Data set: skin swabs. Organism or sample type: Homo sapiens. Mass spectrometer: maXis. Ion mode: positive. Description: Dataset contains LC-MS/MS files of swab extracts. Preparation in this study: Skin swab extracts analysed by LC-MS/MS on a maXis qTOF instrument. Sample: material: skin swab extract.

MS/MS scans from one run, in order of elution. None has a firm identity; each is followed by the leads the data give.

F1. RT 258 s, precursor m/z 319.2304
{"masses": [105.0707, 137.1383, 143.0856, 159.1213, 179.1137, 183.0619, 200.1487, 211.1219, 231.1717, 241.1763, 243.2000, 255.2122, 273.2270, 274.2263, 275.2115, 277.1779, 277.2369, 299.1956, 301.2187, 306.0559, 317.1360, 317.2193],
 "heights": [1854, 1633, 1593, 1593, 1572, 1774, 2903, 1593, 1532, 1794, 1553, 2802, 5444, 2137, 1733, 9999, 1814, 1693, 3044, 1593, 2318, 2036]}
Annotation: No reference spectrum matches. Formula: undetermined. Precursor loses H2O to 301.2187, CH2O2 to 273.2270, CH2O2 + H2O to 255.2122.

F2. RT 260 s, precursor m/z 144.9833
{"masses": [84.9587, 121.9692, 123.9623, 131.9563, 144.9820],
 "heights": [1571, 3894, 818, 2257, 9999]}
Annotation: Ion formula probably C5H2N2NaS+.

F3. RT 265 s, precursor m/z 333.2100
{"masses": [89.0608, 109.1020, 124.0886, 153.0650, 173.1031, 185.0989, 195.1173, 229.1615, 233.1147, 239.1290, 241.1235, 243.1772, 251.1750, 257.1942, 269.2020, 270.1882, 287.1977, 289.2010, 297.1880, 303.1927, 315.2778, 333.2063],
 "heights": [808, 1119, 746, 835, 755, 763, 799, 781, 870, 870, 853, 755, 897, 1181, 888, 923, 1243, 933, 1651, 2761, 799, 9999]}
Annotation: Ion formula probably C20H29O4+. A better scan would help confirm this.

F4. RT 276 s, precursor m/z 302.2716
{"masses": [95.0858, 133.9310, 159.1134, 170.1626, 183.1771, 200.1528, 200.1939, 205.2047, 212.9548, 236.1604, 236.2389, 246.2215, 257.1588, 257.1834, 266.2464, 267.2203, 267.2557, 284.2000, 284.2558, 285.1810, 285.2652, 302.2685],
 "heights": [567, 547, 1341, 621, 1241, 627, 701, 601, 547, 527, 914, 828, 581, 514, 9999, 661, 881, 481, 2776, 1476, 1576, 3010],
 "ann": ["C7H11+", "", "", "", "", "", "", "", "", "", "C16H30N+ loss of CH6O3", "", "", "", "C17H32NO+ loss of 2 H2O", "", "", "", "C17H34NO2+ loss of H2O", "", "", "C17H36NO3+ (precursor)"]}
Annotation: Ion formula probably C17H36NO3+. A better scan would help confirm this.

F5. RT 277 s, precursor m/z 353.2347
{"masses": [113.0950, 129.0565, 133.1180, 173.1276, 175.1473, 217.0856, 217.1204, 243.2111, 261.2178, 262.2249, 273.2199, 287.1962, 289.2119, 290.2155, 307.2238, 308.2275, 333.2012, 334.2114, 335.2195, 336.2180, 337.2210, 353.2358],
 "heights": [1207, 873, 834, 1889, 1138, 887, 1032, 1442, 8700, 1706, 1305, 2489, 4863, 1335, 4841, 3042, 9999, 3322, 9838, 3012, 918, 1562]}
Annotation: Ion formula probably C20H33O5+. A better scan would help confirm this. Much of the strong signal is not assigned to this ion.

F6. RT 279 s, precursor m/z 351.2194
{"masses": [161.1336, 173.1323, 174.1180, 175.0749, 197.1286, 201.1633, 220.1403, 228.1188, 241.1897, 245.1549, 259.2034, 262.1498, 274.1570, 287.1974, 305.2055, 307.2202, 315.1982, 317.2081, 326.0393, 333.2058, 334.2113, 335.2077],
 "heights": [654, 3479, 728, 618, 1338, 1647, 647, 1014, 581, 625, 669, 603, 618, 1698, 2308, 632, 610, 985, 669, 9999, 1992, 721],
 "ann": ["C12H17+", "C13H17+", "", "C11H11O2+", "", "C15H21+", "", "", "", "C16H21O2+", "C18H27O+ loss of C2H4O4", "", "", "C19H27O2+ loss of CH2O2 + H2O", "", "", "C20H27O3+ loss of 2 H2O", "", "", "C20H29O4+ loss of H2O", "", ""]}
Annotation: Ion formula probably C20H31O5+.

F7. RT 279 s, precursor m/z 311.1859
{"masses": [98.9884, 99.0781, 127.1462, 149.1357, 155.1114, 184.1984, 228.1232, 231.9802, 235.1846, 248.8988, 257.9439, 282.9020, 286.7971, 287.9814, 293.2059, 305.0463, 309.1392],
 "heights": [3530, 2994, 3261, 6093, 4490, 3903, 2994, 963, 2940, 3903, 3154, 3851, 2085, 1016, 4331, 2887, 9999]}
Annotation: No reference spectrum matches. Formula: undetermined. Precursor loses C6H10O5 to 149.1357. By mass alone: 127.1462 C9H19+.

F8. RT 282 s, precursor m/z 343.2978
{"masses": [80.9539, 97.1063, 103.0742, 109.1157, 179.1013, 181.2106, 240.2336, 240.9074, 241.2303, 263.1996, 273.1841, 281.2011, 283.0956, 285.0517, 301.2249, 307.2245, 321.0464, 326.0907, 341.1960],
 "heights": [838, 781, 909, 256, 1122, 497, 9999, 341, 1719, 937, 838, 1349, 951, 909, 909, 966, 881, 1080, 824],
 "ann": ["", "", "C5H11O2+", "", "", "", "C15H30NO+", "", "", "", "", "", "", "", "", "", "", "", ""]}
Annotation: Ion formula probably C19H39N2O3+.
